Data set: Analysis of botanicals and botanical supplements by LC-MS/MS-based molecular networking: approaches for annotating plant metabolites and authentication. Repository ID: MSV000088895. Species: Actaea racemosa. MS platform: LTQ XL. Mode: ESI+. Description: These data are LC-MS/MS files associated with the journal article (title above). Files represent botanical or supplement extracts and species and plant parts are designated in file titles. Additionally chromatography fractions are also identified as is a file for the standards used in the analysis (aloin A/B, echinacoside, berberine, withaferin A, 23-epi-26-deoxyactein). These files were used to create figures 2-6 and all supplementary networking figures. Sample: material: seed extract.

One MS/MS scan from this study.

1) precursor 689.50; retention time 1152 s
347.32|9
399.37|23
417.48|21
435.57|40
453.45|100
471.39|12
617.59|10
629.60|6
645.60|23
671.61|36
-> Tentative composition C39H70NaO8+. The call may need more than this one scan.
